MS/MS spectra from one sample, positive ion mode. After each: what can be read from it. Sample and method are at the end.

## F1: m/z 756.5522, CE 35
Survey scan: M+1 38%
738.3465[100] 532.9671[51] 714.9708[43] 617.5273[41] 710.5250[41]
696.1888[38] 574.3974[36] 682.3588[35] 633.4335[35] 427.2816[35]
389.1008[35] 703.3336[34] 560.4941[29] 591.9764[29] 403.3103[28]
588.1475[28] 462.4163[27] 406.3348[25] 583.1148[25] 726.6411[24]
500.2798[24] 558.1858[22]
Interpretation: Best ion formula, uncertain: C42H79NO8P+. This scan alone may not settle the call. Some main peaks are unassigned, so the spectrum may be mixed. Retention time: 96.2 min.

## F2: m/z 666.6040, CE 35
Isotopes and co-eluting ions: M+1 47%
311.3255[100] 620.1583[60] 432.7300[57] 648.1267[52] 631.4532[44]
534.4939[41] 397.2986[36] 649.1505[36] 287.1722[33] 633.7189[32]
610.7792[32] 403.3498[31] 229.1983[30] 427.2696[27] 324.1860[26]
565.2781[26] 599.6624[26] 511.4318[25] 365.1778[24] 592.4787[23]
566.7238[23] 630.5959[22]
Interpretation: Best ion formula, uncertain: C41H80NO5+. This scan alone may not settle the call. Some main peaks are unassigned, so the spectrum may be mixed. Retention time: 96.4 min.

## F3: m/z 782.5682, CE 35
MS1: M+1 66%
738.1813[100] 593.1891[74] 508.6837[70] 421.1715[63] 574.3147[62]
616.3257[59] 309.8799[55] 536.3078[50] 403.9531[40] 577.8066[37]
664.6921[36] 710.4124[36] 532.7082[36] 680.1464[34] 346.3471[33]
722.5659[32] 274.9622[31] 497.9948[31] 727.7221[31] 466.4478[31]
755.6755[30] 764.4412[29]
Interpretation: Best ion formula, uncertain: C44H81NO8P+. Some main peaks are unassigned, so the spectrum may be mixed. Retention time: 96.7 min.

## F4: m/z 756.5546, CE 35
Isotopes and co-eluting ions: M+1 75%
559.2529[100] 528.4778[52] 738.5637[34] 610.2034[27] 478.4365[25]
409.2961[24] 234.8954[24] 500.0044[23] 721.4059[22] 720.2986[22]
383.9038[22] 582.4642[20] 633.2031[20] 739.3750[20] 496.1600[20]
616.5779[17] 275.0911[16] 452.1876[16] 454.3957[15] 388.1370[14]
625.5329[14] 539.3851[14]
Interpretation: Best ion formula, uncertain: C42H79NO8P+. This scan alone may not settle the call. Some main peaks are unassigned, so the spectrum may be mixed. Retention time: 96.7 min.

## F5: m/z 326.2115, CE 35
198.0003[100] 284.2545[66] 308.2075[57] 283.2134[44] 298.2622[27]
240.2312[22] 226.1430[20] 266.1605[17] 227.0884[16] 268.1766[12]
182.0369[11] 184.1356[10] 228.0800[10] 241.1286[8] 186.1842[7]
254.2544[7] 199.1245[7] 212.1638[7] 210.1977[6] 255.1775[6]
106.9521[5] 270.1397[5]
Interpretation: Best ion formula, uncertain: C21H28NO2+. Some main peaks are unassigned, so the spectrum may be mixed. Retention time: 96.8 min.

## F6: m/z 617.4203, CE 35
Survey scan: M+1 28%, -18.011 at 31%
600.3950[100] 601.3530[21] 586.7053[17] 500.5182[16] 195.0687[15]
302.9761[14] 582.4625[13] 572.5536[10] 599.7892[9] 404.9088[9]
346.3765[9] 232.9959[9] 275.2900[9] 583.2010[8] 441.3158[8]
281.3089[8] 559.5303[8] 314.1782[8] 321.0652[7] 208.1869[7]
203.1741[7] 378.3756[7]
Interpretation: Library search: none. Candidate ion formulas, none certain: C28H61N2O12+ 0.09. Precursor loses NH3 to 600.3950. Retention time: 97.0 min.

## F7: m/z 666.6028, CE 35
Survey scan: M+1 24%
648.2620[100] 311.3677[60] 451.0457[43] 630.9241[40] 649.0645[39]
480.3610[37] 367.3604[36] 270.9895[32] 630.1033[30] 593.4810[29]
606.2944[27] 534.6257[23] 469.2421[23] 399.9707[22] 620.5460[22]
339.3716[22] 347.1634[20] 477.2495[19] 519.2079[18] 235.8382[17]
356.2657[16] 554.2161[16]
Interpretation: Best ion formula, uncertain: C41H80NO5+. This scan alone may not settle the call. Some main peaks are unassigned, so the spectrum may be mixed. Retention time: 97.0 min.

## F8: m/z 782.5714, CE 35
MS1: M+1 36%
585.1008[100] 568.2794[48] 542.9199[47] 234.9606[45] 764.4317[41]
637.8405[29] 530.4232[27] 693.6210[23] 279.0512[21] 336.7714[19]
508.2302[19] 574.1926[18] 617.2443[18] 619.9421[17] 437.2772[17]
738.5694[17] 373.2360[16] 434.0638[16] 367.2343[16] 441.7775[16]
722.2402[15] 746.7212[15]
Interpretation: Best ion formula, uncertain: C44H81NO8P+. This scan alone may not settle the call. Some main peaks are unassigned, so the spectrum may be mixed. Retention time: 97.2 min.

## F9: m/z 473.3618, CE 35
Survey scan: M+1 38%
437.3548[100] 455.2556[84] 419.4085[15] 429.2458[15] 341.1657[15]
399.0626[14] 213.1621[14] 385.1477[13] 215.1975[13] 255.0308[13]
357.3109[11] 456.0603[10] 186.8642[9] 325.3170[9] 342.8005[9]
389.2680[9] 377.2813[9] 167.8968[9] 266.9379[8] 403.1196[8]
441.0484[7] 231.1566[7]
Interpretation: Best ion formula, uncertain: C30H49O4+. This scan alone may not settle the call. Some main peaks are unassigned, so the spectrum may be mixed. Retention time: 97.4 min.

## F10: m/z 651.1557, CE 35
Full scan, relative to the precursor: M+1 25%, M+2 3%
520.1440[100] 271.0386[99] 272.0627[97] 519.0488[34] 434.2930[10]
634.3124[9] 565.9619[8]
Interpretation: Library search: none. Candidate ion formulas, none certain: C22H36O20P+ 0.24. Retention time: 97.4 min.

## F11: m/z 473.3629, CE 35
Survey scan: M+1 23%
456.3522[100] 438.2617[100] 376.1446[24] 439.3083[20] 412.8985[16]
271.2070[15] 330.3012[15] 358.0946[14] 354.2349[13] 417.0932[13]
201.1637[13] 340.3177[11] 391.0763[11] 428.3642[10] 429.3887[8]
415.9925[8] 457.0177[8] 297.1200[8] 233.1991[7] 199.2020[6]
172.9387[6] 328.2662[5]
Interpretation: Best ion formula, uncertain: C30H49O4+. Some main peaks are unassigned, so the spectrum may be mixed. Retention time: 97.5 min.

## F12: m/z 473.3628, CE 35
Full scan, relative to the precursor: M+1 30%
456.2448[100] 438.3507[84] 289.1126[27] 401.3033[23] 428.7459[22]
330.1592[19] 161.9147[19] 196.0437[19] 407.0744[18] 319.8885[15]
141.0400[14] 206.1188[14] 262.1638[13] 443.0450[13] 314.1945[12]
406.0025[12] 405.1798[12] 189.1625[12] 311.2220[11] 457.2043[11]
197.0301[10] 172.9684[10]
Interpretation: Best ion formula, uncertain: C30H49O4+. Some main peaks are unassigned, so the spectrum may be mixed. Retention time: 97.5 min.

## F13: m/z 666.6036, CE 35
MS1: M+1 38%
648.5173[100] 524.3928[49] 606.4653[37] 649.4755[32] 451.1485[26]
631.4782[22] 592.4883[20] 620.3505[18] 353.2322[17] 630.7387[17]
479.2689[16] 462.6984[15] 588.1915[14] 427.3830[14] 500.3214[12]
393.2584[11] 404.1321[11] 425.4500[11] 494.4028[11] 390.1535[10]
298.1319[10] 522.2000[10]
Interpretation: Best ion formula, uncertain: C41H80NO5+. This scan alone may not settle the call. Some main peaks are unassigned, so the spectrum may be mixed. Retention time: 97.6 min.

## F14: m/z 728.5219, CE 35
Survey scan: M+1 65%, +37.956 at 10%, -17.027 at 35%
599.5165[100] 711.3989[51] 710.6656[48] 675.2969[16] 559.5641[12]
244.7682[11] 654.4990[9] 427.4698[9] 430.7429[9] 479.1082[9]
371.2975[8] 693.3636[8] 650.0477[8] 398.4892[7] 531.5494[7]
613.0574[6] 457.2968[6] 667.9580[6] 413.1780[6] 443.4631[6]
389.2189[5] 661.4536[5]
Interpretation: A weak lead: PA 37:4, C40H71O8P, [M+NH4]+. Some main peaks are unassigned, so the spectrum may be mixed. Retention time: 97.7 min.

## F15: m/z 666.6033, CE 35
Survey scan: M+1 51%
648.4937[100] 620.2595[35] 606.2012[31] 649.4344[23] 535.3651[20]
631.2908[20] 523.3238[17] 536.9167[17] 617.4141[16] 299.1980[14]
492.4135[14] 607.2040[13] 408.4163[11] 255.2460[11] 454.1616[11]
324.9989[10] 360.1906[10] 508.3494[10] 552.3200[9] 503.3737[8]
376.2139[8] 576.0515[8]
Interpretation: Best ion formula, uncertain: C41H80NO5+. This scan alone may not settle the call. Some main peaks are unassigned, so the spectrum may be mixed. Retention time: 98.4 min.

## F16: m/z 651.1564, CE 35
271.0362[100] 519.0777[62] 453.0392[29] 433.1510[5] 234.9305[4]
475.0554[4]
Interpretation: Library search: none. Candidate ion formulas, none certain: C21H37N2O17P2+ 0.47. The spectrum may be mixed. Retention time: 99.1 min.

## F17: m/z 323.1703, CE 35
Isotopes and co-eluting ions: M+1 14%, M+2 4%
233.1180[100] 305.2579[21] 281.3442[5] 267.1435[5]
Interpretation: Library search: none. Candidate ion formulas, none certain: C14H27O8+ 0.23. Retention time: 100.1 min.

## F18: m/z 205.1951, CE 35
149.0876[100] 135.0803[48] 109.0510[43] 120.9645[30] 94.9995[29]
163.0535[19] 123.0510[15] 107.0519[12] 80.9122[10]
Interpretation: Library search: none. No confident formula. Retention time: 101.4 min.

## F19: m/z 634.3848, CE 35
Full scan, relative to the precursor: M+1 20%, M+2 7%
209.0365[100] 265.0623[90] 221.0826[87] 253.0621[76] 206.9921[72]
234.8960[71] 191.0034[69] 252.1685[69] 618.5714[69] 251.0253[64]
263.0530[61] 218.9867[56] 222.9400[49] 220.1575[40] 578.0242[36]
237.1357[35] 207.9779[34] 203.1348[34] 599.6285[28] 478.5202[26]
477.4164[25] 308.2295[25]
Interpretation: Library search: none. Candidate ion formulas, none certain: C33H58NNaO7P+ 0.10. Retention time: 102.4 min.

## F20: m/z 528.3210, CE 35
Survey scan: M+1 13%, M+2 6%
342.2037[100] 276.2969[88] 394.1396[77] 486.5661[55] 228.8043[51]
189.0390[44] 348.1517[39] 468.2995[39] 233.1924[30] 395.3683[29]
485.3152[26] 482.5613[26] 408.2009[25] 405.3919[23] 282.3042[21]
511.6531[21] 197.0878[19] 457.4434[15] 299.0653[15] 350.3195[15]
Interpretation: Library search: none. No confident formula. Precursor loses HNCO to 485.3152, C2H4O2 to 468.2995. Retention time: 103.5 min.

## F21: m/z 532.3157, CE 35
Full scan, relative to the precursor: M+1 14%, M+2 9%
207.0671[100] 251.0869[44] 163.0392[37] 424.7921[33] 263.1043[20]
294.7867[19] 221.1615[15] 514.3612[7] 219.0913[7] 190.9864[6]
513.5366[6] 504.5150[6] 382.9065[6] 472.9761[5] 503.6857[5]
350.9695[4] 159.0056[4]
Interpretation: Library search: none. Candidate ion formulas, none certain: C23H52NO8P2+ 0.22. Retention time: 103.8 min.

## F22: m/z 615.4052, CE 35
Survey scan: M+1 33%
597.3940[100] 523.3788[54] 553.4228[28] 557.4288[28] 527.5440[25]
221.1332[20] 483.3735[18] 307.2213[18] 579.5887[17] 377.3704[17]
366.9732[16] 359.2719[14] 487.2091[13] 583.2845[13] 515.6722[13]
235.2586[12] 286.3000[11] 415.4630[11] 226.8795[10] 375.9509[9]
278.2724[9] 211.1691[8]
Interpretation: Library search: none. Candidate ion formulas, none certain: C32H59N2O7S+ 0.09. Precursor loses H2O to 597.3940. Retention time: 104.6 min.

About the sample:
Listed for the study as a whole: Petroselinum crispum, blank sample
MS platform: LTQ-FT (Thermo Fisher Scientific)
Sample: cultivar: Paramount; tissue: shoot; organism: Petroselinum crispum; treatment: greenhouse grown, 15N labeled
Study: LC-MS analysis of parsley
Accession: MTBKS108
